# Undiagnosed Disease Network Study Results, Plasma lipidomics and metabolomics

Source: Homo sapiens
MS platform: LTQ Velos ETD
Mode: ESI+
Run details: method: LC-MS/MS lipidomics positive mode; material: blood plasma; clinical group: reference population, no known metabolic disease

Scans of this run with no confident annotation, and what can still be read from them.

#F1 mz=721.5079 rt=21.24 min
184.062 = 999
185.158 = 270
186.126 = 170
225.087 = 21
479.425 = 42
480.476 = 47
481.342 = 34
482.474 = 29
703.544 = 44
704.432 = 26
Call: Ion formula probably C38H73O12+. A better scan would help confirm this. Some main peaks are unassigned, so the spectrum may be mixed.

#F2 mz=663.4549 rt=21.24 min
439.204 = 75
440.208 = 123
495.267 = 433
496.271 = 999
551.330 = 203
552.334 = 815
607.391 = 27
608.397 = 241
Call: Likely Tris(2,4-di-tert-butylphenyl)phosphate, CC(C)(C)c1ccc(OP(=O)(Oc2ccc(C(C)(C)C)cc2C(C)(C)C)Oc2ccc(C(C)(C)C)cc2C(C)(C)C)c(C(C)(C)C)c1 (C42H63O4P, [M+H]+).

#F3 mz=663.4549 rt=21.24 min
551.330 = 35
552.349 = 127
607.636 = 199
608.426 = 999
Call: The ion is C42H64O4P+. A better scan would help confirm this.

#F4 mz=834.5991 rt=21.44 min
146.982 = 376 [C2H5NaO4P+]
491.255 = 31
629.553 = 218 [C41H73O4+]
651.534 = 999
775.527 = 569 [C43H77NaO8P+ (C3H9N lost)]
834.602 = 334 [C46H86NNaO8P+ (precursor)]
Call: Ion formula probably C46H86NNaO8P+. Class: Glycerophospholipids.

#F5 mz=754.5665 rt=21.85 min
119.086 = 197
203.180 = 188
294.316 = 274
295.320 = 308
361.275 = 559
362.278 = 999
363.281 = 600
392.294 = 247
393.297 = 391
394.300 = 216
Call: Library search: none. No confident formula. Fragments with one fitting formula: 119.086 C9H11+.

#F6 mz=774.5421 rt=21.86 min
120.966 = 222
164.009 = 327 [C2H8NNaO4P+]
184.074 = 999
185.078 = 189
186.078 = 56
307.301 = 134 [C21H39O+]
463.224 = 205 [C23H37NaO6P+]
611.542 = 68 [C41H71O3+]
633.525 = 397
731.501 = 504 [C41H73NaO7P+ (C2H5N lost)]
Call: Ion formula probably C43H78NNaO7P+. Class: Glycerophospholipids. A better scan would help confirm this.

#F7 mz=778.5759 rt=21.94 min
294.352 = 22
361.304 = 59
387.350 = 380 [C26H45NO+•]
392.306 = 999
392.927 = 32
418.316 = 315
637.605 = 62
760.647 = 195
Call: The ion is C45H81NO7P+. Class: Glycerophospholipids. A better scan would help confirm this.

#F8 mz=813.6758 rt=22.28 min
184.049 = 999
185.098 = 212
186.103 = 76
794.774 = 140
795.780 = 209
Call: Ion formula probably C47H92N2O6P+. What was isolated is the M+2 isotope of that ion.

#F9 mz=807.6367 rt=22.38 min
146.982 = 105 [C2H5NaO4P+]
584.579 = 27
602.589 = 23
624.571 = 999
748.564 = 380 [C42H80NNaO6P+ (C3H9N lost)]
807.643 = 39 [C45H89N2NaO6P+ (precursor)]
Call: A weak lead: SM 40:2;O2, C45H89N2O6P, [M+Na]+.

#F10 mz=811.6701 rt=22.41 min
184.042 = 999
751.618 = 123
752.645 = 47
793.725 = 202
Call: Ion formula probably C47H92N2O6P+. A better scan would help confirm this. Some main peaks are unassigned, so the spectrum may be mixed.

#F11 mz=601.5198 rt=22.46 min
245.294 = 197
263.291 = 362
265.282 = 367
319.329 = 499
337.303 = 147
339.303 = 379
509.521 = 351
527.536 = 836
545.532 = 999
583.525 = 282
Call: Ion formula probably C39H69O4+. A better scan would help confirm this.

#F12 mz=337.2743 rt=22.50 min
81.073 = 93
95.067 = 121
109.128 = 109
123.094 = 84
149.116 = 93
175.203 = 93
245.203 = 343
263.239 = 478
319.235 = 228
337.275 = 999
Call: Ion formula probably C21H37O3+.

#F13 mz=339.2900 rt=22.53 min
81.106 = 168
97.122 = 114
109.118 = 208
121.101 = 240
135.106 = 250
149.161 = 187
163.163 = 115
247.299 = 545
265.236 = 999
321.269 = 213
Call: The ion is C21H39O3+. A better scan would help confirm this.

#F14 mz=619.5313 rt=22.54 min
337.261 = 46
339.284 = 46
509.441 = 38
527.490 = 280
545.493 = 245 [C36H65O3+ (C3H6O2 lost)]
583.508 = 44 [C39H67O3+ (2 H2O lost)]
601.520 = 999 [C39H69O4+ (H2O lost)]
602.175 = 23
Call: Ion formula probably C39H71O5+.

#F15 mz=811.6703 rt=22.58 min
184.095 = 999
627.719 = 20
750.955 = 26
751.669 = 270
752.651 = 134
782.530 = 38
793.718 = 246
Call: Ion formula probably C47H92N2O6P+. A better scan would help confirm this.

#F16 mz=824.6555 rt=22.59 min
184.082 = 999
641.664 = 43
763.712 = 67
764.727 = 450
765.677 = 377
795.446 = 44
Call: Ion formula probably C48H91NO7P+.

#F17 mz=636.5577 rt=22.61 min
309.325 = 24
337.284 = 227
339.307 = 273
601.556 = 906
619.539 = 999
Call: The ion is C39H74NO5+. A better scan would help confirm this.

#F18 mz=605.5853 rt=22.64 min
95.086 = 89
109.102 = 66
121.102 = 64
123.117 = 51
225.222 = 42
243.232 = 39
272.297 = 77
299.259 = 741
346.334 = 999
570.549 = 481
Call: Likely inorganic or metal-containing ion. A better scan would help confirm this.

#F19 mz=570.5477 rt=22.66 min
95.086 = 254 [C7H11+]
97.102 = 70 [C7H13+]
109.101 = 164 [C8H13+]
121.102 = 129 [C9H13+]
123.117 = 87 [C9H15+]
135.117 = 134 [C10H15+]
225.222 = 161 [C15H29O+]
254.287 = 84
272.298 = 171
570.549 = 999 [C35H72NO4+ (precursor)]
Call: Ion formula probably C35H72NO4+. A better scan would help confirm this.

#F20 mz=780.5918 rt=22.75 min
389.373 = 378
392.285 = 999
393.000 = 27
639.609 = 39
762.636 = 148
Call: Ion formula probably C45H83NO7P+. A better scan would help confirm this.

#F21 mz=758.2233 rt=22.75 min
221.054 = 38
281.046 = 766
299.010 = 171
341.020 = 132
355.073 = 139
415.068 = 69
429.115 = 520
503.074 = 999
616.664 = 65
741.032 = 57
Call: Likely siloxane background ion. A better scan would help confirm this.

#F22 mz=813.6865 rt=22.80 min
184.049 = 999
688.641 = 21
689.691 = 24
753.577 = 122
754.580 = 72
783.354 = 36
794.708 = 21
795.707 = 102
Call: Ion formula probably C47H94N2O6P+.

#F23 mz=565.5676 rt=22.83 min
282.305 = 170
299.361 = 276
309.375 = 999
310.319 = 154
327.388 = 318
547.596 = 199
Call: Ion formula probably C36H73N2O2+. A better scan would help confirm this. Some main peaks are unassigned, so the spectrum may be mixed.

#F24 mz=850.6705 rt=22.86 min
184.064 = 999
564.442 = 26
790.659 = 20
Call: Ion formula probably C50H93NO7P+. A better scan would help confirm this.

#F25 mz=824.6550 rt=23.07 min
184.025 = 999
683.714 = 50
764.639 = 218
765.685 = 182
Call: Ion formula probably C48H91NO7P+. A better scan would help confirm this.

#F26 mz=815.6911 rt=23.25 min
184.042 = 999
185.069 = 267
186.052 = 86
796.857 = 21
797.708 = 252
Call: Ion formula probably C47H94N2O6P+. What was isolated is the M+2 isotope of that ion.

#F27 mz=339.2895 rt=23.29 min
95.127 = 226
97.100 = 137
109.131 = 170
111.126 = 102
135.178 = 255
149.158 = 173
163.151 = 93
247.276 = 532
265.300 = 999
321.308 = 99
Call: The ion is C21H39O3+. A better scan would help confirm this.

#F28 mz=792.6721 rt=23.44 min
252.270 = 133 [C17H34N+]
264.269 = 999 [C18H34N+]
265.273 = 139
282.280 = 135 [C18H36NO+]
612.611 = 27
614.626 = 50 [C42H80NO+]
630.622 = 29
Call: Likely the lipid HexCer 42:2;O2 (C48H91NO8, [M+H-H2O]+).

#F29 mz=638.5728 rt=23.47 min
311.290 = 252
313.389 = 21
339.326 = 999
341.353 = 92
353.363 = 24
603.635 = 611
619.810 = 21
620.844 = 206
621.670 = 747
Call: Ion formula probably C39H76NO5+.

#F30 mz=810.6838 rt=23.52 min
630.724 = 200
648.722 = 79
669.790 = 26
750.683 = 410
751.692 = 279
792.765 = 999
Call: The ion is C48H92NO8+. A better scan would help confirm this. Some main peaks are unassigned, so the spectrum may be mixed.

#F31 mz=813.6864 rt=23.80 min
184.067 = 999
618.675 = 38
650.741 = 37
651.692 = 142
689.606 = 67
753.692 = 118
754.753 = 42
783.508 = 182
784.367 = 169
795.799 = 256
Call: The ion is C47H94N2O6P+. A better scan would help confirm this.

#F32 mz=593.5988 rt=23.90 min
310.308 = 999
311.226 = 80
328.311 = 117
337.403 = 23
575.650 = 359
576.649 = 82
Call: Ion formula probably C38H77N2O2+.

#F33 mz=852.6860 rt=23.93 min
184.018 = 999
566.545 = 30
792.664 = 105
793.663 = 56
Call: Ion formula probably C50H95NO7P+. A better scan would help confirm this.

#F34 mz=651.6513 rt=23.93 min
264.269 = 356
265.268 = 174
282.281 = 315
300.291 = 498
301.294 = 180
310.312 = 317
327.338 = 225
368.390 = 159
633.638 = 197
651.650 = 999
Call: Likely inorganic or metal-containing ion. A better scan would help confirm this.
